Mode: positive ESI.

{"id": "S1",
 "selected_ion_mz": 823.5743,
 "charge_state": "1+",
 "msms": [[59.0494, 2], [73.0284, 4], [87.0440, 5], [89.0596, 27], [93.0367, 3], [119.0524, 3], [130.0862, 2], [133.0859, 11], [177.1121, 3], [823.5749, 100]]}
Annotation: [M+Na]+ of C41H84O14; a weak lead is CCCCCCCCCCCCCCCOCCOCCOCCOCCOCCOCCOCCOCCOCCOCCOCCOCCOCCO or something close to it. Another ion of the same compound would help confirm this. Confidence 0.53. tR 496 s.
Peak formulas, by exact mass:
- 59.0494: C3H7O+
- 73.0284: C3H5O2+
- 87.0440: C4H7O2+
- 89.0596: C4H9O2+
- 133.0859: C6H13O3+
- 177.1121: C8H17O4+
- 823.5749: C41H84NaO14+ (precursor)

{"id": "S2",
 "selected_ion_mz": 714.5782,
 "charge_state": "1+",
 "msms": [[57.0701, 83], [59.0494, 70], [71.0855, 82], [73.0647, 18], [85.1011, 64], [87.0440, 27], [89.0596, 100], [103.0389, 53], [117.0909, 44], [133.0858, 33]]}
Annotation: By mass alone: 133.0858 C6H13O3+, 117.0909 C6H13O2+, 103.0389 C4H7O3+, 89.0596 C4H9O2+, 87.0440 C4H7O2+, 85.1011 C6H13+, 73.0647 C4H9O+, 71.0855 C5H11+, 59.0494 C3H7O+, 57.0701 C4H9+. Often a marker: 133.0858 (polyethylene glycol unit), 89.0596 (polyethylene glycol unit); isomers are possible. No formula scored well. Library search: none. tR 517 s.

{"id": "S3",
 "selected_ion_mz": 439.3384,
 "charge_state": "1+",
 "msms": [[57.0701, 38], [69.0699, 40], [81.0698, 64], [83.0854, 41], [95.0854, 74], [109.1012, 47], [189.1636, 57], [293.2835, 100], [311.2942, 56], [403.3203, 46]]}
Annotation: By mass alone: 109.1012 C8H13+, 95.0854 C7H11+, 83.0854 C6H11+, 81.0698 C6H9+, 69.0699 C5H9+, 57.0701 C4H9+. No formula scored well. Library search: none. tR 500 s.

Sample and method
MS platform: Q Exactive
Sample: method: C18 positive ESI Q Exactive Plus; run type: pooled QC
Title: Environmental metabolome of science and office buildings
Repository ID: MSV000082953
